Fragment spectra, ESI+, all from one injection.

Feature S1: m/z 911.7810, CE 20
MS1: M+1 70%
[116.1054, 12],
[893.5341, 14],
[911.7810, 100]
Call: Best ion formula, uncertain: C57H103N2O6+. Another ion of the same compound would help confirm this. Eluted at 8.2 min.

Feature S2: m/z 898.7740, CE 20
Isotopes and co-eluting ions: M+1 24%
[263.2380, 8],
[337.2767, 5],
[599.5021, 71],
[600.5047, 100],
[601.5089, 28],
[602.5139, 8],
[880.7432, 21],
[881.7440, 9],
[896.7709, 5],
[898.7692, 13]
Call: Composition C57H102NO6+; not identified further. What was isolated is the M+2 isotope of that ion. Eluted at 8.2 min.

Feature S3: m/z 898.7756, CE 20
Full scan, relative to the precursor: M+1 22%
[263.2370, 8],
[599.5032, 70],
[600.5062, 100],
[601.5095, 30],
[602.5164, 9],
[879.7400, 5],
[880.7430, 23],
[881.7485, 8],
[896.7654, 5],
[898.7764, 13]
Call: Composition C57H102NO6+; not identified further. What was isolated is the M+2 isotope of that ion. Eluted at 8.2 min.

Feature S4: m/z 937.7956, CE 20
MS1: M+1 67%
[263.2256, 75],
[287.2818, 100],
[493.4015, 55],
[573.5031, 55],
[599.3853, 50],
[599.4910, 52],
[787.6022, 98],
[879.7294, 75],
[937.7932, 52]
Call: Best ion formula, uncertain: C59H105N2O6+. Another ion of the same compound would help confirm this. Estimated probability 0.90. Eluted at 8.2 min.
Peak assignments: 263.2256 C17H29NO+•; 599.4910 C38H65NO4+•; 879.7294 C56H97NO6+•; 937.7932 C59H105N2O6+ (precursor)

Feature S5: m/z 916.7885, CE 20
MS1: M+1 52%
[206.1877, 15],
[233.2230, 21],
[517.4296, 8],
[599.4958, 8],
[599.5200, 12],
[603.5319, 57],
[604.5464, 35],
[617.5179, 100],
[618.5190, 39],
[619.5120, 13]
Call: Best ion formula, uncertain: C57H106NO7+. Eluted at 7.8 min.
Peak assignments: 603.5319 C39H71O4+; 604.5464 C39H72O4+•; 617.5179 C39H69O5+

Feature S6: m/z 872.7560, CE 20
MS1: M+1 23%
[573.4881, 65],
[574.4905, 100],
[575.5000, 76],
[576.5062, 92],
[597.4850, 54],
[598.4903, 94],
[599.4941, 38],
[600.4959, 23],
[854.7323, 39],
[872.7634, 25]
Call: Best ion formula, uncertain: C55H100NO6+. What was isolated is the M+2 isotope of that ion. Eluted at 8.2 min.

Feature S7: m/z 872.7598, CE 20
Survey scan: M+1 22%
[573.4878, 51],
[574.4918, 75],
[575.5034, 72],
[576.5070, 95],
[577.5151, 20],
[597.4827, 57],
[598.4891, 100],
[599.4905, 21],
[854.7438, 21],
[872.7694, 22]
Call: Composition C55H100NO6+; not identified further. What was isolated is the M+2 isotope of that ion. Eluted at 8.3 min.

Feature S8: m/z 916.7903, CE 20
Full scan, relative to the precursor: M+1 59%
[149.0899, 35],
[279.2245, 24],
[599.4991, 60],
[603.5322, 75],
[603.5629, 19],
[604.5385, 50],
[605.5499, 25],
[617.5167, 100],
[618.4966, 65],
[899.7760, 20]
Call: Best ion formula, uncertain: C57H106NO7+. Eluted at 7.8 min.
Peak assignments: 603.5322 C39H71O4+; 604.5385 C39H72O4+•; 605.5499 C39H73O4+; 617.5167 C39H69O5+; 899.7760 C57H103O7+ loss of NH3

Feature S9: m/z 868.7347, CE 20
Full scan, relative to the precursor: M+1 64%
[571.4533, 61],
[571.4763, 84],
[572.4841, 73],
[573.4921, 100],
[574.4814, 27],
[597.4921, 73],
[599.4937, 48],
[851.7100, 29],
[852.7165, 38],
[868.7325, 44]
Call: Composition C55H98NO6+; not identified further. Likely class: Glycerolipids. A better scan would help confirm this. Estimated probability 0.96. Eluted at 7.9 min.
Peak assignments: 572.4841 C37H64O4+•; 574.4814 C36H64NO4+; 599.4937 C38H65NO4+•; 851.7100 C55H95O6+ loss of NH3; 852.7165 C55H96O6+•; 868.7325 C55H98NO6+ (precursor)

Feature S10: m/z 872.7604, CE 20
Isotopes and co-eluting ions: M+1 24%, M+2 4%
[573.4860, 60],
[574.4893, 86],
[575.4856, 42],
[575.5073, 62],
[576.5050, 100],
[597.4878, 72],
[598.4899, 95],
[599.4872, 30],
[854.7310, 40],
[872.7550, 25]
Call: Composition C55H100NO6+; not identified further. What was isolated is the M+2 isotope of that ion. Eluted at 8.2 min.

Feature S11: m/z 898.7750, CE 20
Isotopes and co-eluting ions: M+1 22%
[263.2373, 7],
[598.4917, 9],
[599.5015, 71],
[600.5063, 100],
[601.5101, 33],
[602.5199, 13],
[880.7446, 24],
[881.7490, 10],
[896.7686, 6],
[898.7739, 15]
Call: Composition C57H102NO6+; not identified further. What was isolated is the M+2 isotope of that ion. Eluted at 8.3 min.

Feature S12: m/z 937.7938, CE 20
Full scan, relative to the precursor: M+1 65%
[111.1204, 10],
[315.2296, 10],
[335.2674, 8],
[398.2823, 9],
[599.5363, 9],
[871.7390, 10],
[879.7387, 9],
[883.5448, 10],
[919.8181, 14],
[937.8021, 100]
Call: Composition C59H105N2O6+; not identified further. Another ion of the same compound would help confirm this. Estimated probability 0.98. Eluted at 8.3 min.
Peak assignments: 315.2296 C16H31N2O4+; 335.2674 C20H35N2O2+; 398.2823 C29H36N+; 871.7390 C58H97NO4+•; 879.7387 C57H99O6+ loss of C2H6N2; 937.8021 C59H105N2O6+ (precursor)

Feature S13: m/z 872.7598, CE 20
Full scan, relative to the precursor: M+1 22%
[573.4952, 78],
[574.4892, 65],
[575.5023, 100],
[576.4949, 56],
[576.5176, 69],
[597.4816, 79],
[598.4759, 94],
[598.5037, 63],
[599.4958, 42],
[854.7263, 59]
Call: Composition C55H100NO6+; not identified further. Likely class: Glycerolipids. What was isolated is the M+2 isotope of that ion. Estimated probability 0.94. Eluted at 8.3 min.

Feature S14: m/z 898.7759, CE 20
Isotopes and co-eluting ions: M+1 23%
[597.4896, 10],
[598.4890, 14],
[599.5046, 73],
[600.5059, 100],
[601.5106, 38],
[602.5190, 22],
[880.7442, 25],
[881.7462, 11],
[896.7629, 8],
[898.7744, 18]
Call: Composition C57H102NO6+; not identified further. Likely class: Glycerolipids. What was isolated is the M+2 isotope of that ion. Estimated probability 0.97. Eluted at 8.3 min.

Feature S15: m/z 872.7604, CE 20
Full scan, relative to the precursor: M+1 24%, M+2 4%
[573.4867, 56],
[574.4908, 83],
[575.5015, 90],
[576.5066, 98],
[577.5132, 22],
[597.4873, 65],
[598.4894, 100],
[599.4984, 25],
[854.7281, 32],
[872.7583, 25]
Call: Composition C55H100NO6+; not identified further. What was isolated is the M+2 isotope of that ion. Eluted at 8.2 min.

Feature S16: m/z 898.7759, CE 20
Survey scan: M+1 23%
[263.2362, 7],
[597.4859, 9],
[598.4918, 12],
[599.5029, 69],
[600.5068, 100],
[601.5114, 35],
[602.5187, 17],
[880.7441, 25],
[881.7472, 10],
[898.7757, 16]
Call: Composition C57H102NO6+; not identified further. What was isolated is the M+2 isotope of that ion. Eluted at 8.3 min.

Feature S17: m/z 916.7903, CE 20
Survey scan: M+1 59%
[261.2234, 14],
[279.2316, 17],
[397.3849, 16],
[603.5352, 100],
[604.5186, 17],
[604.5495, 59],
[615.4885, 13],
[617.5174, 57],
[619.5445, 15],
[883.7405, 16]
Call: Best ion formula, uncertain: C57H106NO7+. Estimated probability 0.61. Eluted at 7.8 min.
Peak assignments: 279.2316 C18H31O2+; 397.3849 C29H49+; 603.5352 C39H71O4+; 604.5186 C34H70NO7+; 604.5495 C35H74NO6+; 615.4885 C38H65NO5+•; 617.5174 C39H69O5+

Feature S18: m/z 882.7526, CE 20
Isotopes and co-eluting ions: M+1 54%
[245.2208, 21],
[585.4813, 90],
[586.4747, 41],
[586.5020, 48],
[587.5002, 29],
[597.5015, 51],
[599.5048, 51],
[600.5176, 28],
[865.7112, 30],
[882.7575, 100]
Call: Composition C56H100NO6+; not identified further. A better scan would help confirm this. Eluted at 8.1 min.

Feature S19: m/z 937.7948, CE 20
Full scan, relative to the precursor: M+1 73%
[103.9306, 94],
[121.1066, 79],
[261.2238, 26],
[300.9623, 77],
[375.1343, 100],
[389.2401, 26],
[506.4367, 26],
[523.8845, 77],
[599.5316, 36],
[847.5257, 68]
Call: Composition C59H105N2O6+; not identified further. Another ion of the same compound would help confirm this. Some main peaks are unassigned, so the spectrum may be mixed. Eluted at 8.3 min.

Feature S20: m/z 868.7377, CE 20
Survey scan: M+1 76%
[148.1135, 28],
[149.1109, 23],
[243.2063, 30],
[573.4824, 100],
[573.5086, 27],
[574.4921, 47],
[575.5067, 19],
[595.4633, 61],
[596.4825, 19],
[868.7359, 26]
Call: Composition C55H98NO6+; not identified further. A better scan would help confirm this. Eluted at 8.0 min.

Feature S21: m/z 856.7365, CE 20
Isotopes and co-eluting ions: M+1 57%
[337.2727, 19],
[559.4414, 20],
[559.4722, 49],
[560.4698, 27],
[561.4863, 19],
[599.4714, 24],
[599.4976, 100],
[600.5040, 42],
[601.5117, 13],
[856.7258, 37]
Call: Composition C54H98NO6+; not identified further. Eluted at 8.1 min.

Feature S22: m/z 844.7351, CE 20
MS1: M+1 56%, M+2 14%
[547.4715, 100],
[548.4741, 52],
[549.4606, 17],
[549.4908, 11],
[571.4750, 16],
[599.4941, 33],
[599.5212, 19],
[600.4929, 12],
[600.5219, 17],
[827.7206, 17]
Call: Best ion formula, uncertain: C53H98NO6+. Likely class: Glycerolipids. A better scan would help confirm this. Estimated probability 0.87. Eluted at 8.1 min.
Peak assignments: 547.4715 C35H63O4+; 549.4908 C35H65O4+; 571.4750 C37H63O4+; 599.4941 C38H65NO4+•; 599.5212 C36H71O6+; 600.5219 C35H70NO6+

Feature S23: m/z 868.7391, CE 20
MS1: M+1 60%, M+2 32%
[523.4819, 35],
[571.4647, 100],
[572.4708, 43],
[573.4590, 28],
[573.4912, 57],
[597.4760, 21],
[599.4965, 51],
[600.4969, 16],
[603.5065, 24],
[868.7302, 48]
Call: Composition C55H98NO6+; not identified further. A better scan would help confirm this. Eluted at 7.8 min.

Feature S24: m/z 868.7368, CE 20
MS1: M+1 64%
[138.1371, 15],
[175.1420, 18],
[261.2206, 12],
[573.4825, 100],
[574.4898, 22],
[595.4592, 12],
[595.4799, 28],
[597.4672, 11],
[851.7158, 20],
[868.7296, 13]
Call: Composition C55H98NO6+; not identified further. A better scan would help confirm this. Eluted at 8.0 min.

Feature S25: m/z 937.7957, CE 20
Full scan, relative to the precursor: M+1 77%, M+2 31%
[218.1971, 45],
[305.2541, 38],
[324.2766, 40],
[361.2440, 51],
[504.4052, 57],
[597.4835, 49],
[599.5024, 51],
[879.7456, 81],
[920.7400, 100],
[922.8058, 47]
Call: Composition C59H105N2O6+; not identified further. Another ion of the same compound would help confirm this. Estimated probability 0.94. Eluted at 8.2 min.
Peak assignments: 504.4052 C31H54NO4+; 597.4835 C34H65N2O6+; 879.7456 C57H99O6+ loss of C2H6N2

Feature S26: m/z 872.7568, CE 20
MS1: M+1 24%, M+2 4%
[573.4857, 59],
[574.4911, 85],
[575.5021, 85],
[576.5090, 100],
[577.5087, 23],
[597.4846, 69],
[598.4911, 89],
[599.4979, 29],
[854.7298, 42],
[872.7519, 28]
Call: Best ion formula, uncertain: C55H100NO6+. Eluted at 8.2 min.

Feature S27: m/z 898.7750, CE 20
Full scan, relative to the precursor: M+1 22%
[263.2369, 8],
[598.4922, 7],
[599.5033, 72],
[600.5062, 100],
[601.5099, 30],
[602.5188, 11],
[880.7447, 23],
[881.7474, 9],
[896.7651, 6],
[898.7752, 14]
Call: Composition C57H102NO6+; not identified further. What was isolated is the M+2 isotope of that ion. Eluted at 8.3 min.

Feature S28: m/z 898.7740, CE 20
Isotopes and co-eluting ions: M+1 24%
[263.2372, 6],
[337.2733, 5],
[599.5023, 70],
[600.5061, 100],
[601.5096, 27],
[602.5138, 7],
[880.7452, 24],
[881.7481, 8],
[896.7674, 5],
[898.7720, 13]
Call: Composition C57H102NO6+; not identified further. What was isolated is the M+2 isotope of that ion. Eluted at 8.2 min.

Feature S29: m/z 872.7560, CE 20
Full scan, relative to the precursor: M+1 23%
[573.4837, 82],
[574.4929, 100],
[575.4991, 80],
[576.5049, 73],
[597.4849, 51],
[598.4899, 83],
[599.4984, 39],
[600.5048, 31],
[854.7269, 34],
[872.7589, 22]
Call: Composition C55H100NO6+; not identified further. What was isolated is the M+2 isotope of that ion. Eluted at 8.2 min.

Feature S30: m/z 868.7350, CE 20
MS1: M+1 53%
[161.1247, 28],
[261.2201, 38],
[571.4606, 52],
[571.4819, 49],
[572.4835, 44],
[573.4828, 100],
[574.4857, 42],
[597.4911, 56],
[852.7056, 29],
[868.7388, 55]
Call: Composition C55H98NO6+; not identified further. Likely class: Glycerolipids. Estimated probability 0.97. Eluted at 7.9 min.
Peak assignments: 261.2201 C18H29O+; 571.4606 C36H61NO4+•; 572.4835 C37H64O4+•; 597.4911 C39H65O4+; 852.7056 C54H94NO6+ loss of CH4; 868.7388 C55H98NO6+ (precursor)

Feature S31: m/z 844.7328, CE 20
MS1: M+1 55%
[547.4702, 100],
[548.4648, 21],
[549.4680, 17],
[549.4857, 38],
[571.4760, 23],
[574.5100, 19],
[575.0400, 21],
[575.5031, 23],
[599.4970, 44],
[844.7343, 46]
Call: Best ion formula, uncertain: C53H98NO6+. Likely class: Glycerolipids. Estimated probability 0.89. Eluted at 8.1 min.
Peak assignments: 547.4702 C35H63O4+; 548.4648 C34H62NO4+; 549.4857 C35H65O4+; 571.4760 C37H63O4+; 575.5031 C37H67O4+; 844.7343 C53H98NO6+ (precursor)

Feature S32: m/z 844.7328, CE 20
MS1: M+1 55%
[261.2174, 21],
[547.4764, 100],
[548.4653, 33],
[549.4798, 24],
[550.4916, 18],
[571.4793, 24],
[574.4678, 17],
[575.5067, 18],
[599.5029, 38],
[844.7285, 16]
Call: Composition C53H98NO6+; not identified further. A better scan would help confirm this. Eluted at 8.1 min.

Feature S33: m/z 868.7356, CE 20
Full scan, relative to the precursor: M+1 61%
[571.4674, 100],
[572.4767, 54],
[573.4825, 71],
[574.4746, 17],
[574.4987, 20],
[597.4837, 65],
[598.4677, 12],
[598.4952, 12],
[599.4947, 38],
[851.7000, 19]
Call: Composition C55H98NO6+; not identified further. A better scan would help confirm this. Eluted at 7.9 min.

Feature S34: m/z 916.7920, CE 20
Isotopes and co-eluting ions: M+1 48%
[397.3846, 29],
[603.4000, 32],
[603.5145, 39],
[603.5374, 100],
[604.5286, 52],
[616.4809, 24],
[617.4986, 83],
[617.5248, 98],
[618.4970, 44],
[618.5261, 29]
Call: Best ion formula, uncertain: C57H106NO7+. A better scan would help confirm this. Estimated probability 0.78. Eluted at 7.8 min.
Peak assignments: 397.3846 C29H49+; 603.5374 C39H71O4+; 604.5286 C38H70NO4+; 617.4986 C38H67NO5+•

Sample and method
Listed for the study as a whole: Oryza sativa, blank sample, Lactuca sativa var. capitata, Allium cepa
Instrument: Waters Xevo G2 Q-Tof
Sample: tissue: Endosperm; organism: Triticum aestivum; cultivar: Norin 61
Title: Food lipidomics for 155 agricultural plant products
